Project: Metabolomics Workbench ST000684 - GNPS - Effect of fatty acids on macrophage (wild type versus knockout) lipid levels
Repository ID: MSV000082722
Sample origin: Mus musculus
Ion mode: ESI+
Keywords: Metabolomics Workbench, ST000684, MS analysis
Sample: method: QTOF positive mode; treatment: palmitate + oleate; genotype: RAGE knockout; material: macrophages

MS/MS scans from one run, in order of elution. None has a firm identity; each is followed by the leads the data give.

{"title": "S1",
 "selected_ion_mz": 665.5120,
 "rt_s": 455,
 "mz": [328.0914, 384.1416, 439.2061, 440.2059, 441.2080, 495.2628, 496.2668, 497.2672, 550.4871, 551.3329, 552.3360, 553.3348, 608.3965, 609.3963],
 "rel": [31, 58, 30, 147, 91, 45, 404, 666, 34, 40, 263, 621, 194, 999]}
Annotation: The ion is C41H70NaO5+. This ion alone may not settle the call.

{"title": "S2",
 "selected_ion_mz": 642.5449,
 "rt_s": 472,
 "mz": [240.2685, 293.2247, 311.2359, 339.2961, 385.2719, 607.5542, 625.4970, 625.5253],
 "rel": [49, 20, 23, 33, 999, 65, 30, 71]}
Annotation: Fragment formulas: 385.2719 C25H37O3+, 240.2685 C16H34N+. C41H72NO4+; most likely C41H68O4 as [M+NH4]+. No structure assigned. Class: Glycerolipids. (p = 0.98)

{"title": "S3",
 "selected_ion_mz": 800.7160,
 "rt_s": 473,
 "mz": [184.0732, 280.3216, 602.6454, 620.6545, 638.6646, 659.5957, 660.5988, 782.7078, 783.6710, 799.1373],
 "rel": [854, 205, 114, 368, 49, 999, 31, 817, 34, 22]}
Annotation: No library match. No confident formula. Losses from the precursor: H2O to 782.7078, C6H12O6 to 620.6545.

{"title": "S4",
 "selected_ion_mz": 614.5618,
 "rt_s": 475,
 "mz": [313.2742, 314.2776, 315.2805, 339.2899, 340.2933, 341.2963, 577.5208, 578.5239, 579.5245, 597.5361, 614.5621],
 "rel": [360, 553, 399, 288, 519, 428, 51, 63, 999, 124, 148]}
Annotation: Best ion formula, uncertain: C37H74NO5+. The selected precursor is its M+2 isotope peak.

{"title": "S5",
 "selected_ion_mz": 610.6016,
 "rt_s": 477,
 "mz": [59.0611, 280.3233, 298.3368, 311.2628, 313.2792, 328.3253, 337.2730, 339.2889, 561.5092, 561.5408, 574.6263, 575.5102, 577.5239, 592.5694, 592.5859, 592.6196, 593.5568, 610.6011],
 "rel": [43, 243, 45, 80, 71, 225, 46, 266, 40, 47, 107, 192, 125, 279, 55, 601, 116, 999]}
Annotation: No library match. No confident formula. Losses from the precursor: HCl to 574.6263. Small ions: 59.0611 C2H7N2+.

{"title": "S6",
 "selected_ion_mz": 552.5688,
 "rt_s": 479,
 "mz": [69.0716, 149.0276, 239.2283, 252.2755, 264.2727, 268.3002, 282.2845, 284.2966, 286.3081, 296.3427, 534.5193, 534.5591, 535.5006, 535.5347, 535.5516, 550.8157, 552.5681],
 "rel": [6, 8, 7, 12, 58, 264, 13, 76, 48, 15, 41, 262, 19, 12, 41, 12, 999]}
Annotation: Best ion formula, uncertain: C36H74NO2+. This spectrum alone may not be enough to confirm it. (p = 0.59).
Possible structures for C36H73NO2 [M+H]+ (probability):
  N-[(2S,3R)-3-hydroxyoctadecan-2-yl]octadecanamide, CCCCCCCCCCCCCCCCCC(=O)NC(C)C(O)CCCCCCCCCCCCCCC: 0.14
  N-(12-hydroxyoctadecyl)octadecanamide, CCCCCCCCCCCCCCCCCC(=O)NCCCCCCCCCCCC(O)CCCCCC: 0.04
  other: 0.82

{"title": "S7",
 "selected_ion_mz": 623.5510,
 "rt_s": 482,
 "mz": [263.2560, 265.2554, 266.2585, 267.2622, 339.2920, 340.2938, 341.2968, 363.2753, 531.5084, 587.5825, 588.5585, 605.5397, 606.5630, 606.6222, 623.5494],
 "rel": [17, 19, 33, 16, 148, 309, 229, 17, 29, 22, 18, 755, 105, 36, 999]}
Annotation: Best ion formula, uncertain: C39H73O5+. The selected precursor is its M+2 isotope peak.

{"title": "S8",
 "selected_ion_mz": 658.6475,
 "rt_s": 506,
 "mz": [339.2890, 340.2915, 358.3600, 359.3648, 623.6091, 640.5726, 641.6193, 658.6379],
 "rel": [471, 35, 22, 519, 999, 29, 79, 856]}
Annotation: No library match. Ranked ion formulas (unconfirmed): C39H84N3O4+ 0.08. Losses from the precursor: H2O + NH3 to 623.6091.

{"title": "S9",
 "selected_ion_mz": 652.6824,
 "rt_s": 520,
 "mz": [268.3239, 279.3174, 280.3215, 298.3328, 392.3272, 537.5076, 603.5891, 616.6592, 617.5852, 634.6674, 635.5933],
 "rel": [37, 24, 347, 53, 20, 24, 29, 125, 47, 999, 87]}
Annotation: Reads as inorganic or metal-containing ion. (p = 0.80)

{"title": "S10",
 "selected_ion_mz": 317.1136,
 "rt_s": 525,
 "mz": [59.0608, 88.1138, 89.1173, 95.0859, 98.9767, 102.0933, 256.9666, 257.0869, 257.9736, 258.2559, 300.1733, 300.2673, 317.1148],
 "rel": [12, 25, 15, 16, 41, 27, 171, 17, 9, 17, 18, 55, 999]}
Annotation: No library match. No confident formula. Small ions: 95.0859 C7H11+, 59.0608 C2H7N2+.

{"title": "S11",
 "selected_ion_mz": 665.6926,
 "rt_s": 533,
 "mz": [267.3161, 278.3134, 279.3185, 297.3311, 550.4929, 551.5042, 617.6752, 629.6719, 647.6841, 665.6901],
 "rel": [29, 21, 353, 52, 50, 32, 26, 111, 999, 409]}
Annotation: Reads as inorganic or metal-containing ion. (p = 0.80)

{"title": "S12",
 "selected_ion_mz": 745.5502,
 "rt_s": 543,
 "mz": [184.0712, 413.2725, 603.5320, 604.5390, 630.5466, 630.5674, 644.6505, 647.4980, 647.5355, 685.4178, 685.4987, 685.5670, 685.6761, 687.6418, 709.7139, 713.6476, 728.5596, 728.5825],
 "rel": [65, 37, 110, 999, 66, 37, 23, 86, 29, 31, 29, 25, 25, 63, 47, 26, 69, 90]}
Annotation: Best ion formula, uncertain: C40H78N2O8P+.

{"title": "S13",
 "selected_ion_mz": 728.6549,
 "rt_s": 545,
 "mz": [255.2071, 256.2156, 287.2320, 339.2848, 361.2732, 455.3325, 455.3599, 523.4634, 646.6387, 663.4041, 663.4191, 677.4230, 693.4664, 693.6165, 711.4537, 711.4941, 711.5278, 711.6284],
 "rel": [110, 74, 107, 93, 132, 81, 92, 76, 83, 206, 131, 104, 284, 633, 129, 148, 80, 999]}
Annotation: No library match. No confident formula. Losses from the precursor: NH3 to 711.6284, H2O + NH3 to 693.6165.

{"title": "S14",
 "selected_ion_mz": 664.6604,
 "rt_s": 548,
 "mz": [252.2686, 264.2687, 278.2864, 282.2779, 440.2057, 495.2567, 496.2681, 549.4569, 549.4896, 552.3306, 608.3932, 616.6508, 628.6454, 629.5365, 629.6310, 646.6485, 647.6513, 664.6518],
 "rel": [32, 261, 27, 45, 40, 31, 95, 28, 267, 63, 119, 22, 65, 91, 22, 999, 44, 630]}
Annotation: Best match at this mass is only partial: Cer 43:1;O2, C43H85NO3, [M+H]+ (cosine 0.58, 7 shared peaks). Ranked ion formulas (unconfirmed): C43H86NO3+ 0.86. The first would be C43H85NO3 as [M+H]+. Under C43H86NO3+: peaks explained: 646.6485 C43H84NO2+, 282.2779 C18H36NO+, 264.2687 C18H34N+. Losses from the precursor: H2O to 646.6485.

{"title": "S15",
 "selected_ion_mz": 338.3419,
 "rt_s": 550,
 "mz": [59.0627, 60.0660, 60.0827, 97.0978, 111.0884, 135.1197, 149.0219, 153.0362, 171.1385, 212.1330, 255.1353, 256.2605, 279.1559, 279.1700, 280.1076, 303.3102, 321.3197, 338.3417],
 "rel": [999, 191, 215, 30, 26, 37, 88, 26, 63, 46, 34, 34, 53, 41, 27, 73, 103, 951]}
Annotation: The ion is C22H44NO+. This scan alone may not settle the call.

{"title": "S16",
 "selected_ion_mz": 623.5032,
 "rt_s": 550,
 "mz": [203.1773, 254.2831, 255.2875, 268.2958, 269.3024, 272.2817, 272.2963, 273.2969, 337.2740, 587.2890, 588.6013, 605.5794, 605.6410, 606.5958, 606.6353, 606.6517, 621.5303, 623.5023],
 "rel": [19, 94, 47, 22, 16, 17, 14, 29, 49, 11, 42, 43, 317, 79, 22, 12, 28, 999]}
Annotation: Reads as inorganic or metal-containing ion. (p = 0.80)

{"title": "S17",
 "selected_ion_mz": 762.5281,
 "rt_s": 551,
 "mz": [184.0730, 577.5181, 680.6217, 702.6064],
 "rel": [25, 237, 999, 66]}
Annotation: Best ion formula, uncertain: C40H77NO10P+. Much of the strong signal is not assigned to this ion.

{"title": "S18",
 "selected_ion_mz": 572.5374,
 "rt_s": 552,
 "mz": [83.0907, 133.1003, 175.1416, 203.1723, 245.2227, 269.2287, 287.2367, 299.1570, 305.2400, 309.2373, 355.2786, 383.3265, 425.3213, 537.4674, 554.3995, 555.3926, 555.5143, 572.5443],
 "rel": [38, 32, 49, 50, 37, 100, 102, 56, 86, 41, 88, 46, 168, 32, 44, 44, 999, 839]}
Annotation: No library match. Ranked ion formulas (unconfirmed): C38H70NO2+ 0.34.

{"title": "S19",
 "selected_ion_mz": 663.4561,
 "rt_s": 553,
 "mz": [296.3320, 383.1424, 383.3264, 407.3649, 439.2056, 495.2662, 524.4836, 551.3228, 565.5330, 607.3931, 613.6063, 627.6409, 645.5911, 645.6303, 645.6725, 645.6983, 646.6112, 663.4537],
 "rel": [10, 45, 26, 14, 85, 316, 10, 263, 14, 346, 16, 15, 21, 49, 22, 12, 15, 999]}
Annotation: Tentatively Tris(2,4-di-tert-butylphenyl)phosphate, CC(C)(C)c1ccc(OP(=O)(Oc2ccc(C(C)(C)C)cc2C(C)(C)C)Oc2ccc(C(C)(C)C)cc2C(C)(C)C)c(C(C)(C)C)c1 (C42H63O4P, [M+H]+). This scan alone may not settle the call. (p = 0.66).
Possible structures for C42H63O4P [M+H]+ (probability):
  Tris(2,4-di-tert-butylphenyl)phosphate, CC(C)(C)c1ccc(OP(=O)(Oc2ccc(C(C)(C)C)cc2C(C)(C)C)Oc2ccc(C(C)(C)C)cc2C(C)(C)C)c(C(C)(C)C)c1: 0.66
  other: 0.34

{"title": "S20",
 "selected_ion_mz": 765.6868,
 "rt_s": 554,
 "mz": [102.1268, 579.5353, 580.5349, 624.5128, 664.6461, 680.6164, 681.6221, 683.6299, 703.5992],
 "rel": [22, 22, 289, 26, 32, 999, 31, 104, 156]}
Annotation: Best ion formula, uncertain: C50H89N2O3+. This ion alone may not settle the call. (p = 0.58)

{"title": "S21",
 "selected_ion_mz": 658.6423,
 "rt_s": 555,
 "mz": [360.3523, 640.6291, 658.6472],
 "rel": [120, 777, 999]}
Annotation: The ion is C42H85NNaO2+. This ion alone may not settle the call.

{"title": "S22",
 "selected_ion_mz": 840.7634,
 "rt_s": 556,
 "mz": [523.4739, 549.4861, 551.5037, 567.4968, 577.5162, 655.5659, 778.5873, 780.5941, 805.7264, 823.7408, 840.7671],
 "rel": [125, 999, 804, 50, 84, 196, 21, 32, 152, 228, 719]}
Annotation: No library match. No confident formula. Losses from the precursor: NH3 to 823.7408, H2O + NH3 to 805.7264.

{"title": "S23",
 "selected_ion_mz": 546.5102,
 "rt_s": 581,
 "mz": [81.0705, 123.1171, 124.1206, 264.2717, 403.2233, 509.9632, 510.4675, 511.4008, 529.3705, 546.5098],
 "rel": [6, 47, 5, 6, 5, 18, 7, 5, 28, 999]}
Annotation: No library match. No confident formula. Small ions: 123.1171 C9H15+, 81.0705 C6H9+.

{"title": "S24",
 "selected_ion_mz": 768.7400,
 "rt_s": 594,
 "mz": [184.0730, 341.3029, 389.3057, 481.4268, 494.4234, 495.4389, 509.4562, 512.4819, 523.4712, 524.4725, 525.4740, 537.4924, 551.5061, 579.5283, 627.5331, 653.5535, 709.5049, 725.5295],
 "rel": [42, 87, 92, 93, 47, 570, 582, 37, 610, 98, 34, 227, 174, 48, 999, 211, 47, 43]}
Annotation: Best ion formula, uncertain: C48H98NO5+.

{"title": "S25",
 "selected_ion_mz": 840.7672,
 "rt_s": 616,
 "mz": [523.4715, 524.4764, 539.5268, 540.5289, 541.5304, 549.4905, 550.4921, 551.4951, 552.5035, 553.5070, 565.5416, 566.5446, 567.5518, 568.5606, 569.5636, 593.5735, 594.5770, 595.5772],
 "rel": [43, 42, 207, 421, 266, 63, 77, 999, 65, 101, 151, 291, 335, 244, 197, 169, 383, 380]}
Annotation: Best ion formula, uncertain: C51H102NO7+. This ion alone may not settle the call.
